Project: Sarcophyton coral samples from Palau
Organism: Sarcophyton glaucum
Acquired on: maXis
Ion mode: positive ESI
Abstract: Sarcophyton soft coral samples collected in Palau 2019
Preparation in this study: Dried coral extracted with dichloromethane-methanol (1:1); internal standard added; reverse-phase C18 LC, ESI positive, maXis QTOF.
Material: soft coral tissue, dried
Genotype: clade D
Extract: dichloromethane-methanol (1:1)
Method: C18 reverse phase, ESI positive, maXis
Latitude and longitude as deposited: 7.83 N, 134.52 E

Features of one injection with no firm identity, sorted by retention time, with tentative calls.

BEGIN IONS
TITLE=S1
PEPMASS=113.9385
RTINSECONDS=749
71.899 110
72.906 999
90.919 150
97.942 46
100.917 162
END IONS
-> Likely inorganic or metal-containing ion. Estimated probability 0.80.

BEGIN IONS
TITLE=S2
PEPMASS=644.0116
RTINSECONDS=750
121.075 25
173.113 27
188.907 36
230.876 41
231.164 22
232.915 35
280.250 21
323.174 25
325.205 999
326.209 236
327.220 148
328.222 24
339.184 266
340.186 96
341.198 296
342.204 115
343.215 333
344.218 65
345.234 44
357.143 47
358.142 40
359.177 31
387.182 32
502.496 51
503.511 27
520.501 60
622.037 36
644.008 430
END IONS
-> Likely inorganic or metal-containing ion. This scan alone may not settle the call. Estimated probability 0.76.

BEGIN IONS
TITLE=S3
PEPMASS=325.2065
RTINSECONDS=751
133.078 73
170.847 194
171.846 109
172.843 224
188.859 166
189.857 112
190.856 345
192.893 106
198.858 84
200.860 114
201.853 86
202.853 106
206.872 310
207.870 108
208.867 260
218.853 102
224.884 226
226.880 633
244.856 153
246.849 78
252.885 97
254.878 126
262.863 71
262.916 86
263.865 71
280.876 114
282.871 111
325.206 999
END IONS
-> No confident match or formula.
